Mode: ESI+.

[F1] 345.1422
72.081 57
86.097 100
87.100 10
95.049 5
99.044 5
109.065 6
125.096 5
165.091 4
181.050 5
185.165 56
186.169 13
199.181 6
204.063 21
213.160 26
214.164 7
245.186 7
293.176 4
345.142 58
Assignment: Ion formula probably C16H22N2NaO5+. Another ion of the same compound would help confirm this. Retention 2.7 min.
Annotated peaks: 345.142: C16H22N2NaO5+ precursor; 204.063: C9H11NNaO3+ (C7H11NO2 lost); 181.050: C9H9O4+ (C7H13N2NaO lost); 165.091: C10H13O2+ (C6H9N2NaO3 lost); 125.096: C8H13O+; 109.065: C7H9O+; 99.044: C5H7O2+; 95.049: C6H7O+; 86.097: C5H12N+; 72.081: C4H10N+

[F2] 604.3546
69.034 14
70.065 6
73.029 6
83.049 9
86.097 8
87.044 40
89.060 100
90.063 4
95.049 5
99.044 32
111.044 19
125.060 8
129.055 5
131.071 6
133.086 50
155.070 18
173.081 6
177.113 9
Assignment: C26H54NO14+; most likely C26H50O14 as [M+NH4]+. No structure assigned. Retention 2.7 min.
Annotated peaks: 177.113: C8H17O4+; 173.081: C8H13O4+; 155.070: C8H11O3+; 133.086: C6H13O3+; 131.071: C6H11O3+; 129.055: C6H9O3+; 125.060: C7H9O2+; 111.044: C6H7O2+; 99.044: C5H7O2+; 95.049: C6H7O+; 89.060: C4H9O2+; 87.044: C4H7O2+; 83.049: C5H7O+; 73.029: C3H5O2+; 69.034: C4H5O+
Chance of each structure for C26H50O14 [M+NH4]+: OCCOCCOCCOCCOCCOC1COC2C(OCCOCCOCCOCCOCCO)COC12 (in silico): 0.11; OCCOCCOCCOCCOCCOCCOC1COC2C(OCCOCCOCCOCCO)COC12 (in silico): 0.04; other: 0.85

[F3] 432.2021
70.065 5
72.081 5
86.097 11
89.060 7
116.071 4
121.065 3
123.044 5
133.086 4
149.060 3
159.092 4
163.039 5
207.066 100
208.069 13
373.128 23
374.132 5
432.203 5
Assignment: Ion formula probably C23H30NO7+. Retention 2.7 min.
Annotated peaks: 432.203: C23H30NO7+ precursor; 373.128: C20H21O7+ (C3H9N lost); 207.066: C11H11O4+; 163.039: C9H7O3+; 133.086: C6H13O3+; 123.044: C7H7O2+; 89.060: C4H9O2+; 86.097: C5H12N+; 72.081: C4H10N+; 70.065: C4H8N+

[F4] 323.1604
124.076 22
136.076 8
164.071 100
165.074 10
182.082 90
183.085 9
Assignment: Ion formula probably C16H23N2O5+. Retention 2.7 min.
Annotated peaks: 182.082: C9H12NO3+ (C7H11NO2 lost); 164.071: C9H10NO2+ (C7H13NO3 lost); 136.076: C8H10NO+ (C8H13NO4 lost); 124.076: C7H10NO+ (C9H13NO4 lost)

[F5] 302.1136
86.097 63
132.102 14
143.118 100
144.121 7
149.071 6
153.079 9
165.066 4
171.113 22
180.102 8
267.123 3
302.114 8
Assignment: Fragments with one fitting formula: 132.102 C6H14NO2+, 86.097 C5H12N+. Commonly read as 86.097 (leucine or isoleucine immonium), though other structures fit. Tentative formulas, best first: C15H16N3O4+, score 0.77. The first would be C15H15N3O4 as [M+H]+. Retention 2.7 min.

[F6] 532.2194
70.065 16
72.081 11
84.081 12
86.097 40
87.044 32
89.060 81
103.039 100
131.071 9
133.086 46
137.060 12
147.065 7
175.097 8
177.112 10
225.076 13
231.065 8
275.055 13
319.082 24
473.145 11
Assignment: Fragments with one fitting formula: 147.065 C6H11O4+, 137.060 C8H9O2+, 133.086 C6H13O3+, 131.071 C6H11O3+, 103.039 C4H7O3+, 89.060 C4H9O2+, 87.044 C4H7O2+, 86.097 C5H12N+, 84.081 C5H10N+, 72.081 C4H10N+, 70.065 C4H8N+. Commonly read as 133.086 (polyethylene glycol unit), 89.060 (polyethylene glycol unit), 86.097 (leucine or isoleucine immonium), though other structures fit. Tentative formulas, best first: C27H34NO10+, score 0.31. Retention 2.7 min.

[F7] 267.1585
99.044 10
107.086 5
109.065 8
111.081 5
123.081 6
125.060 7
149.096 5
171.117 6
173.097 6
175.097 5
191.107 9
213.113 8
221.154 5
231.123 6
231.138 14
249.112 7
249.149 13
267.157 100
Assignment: Neutral losses: H2O to 249.149, 2 H2O to 231.138, CH2O2 to 221.154. Tentative formulas, best first: C15H23O4+, score 0.87. Assuming C15H23O4+: assigned ions: 249.149 C15H21O3+, 231.138 C15H19O2+, 221.154 C14H21O2+, 213.113 C11H17O4+, 191.107 C12H15O2+, 175.097 C8H15O4+, 173.097 C12H13O+, 171.117 C13H15+, 149.096 C10H13O+, 125.060 C7H9O2+, 123.081 C8H11O+, 111.081 C7H11O+, 109.065 C7H9O+, 107.086 C8H11+, 99.044 C5H7O2+. Retention 2.7 min.

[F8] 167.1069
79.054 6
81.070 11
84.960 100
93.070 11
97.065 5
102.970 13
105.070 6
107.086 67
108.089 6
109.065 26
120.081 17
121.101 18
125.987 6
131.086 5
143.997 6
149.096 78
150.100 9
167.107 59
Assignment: Neutral losses: H2O to 149.096, CH2O2 to 121.101, C2H4O2 to 107.086. Fragments with one fitting formula: 149.096 C10H13O+, 121.101 C9H13+, 120.081 C8H10N+, 109.065 C7H9O+, 107.086 C8H11+, 105.070 C8H9+, 97.065 C6H9O+, 93.070 C7H9+, 81.070 C6H9+, 79.054 C6H7+. Commonly read as 120.081 (phenylalanine immonium), though other structures fit. Retention 2.7 min.

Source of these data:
Species: Homo sapiens
Instrument: Q Exactive
Study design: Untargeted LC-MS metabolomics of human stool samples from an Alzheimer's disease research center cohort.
Material: stool
Study: U19 Stanford ADRC Samples
Tags: metabolomics, stool samples
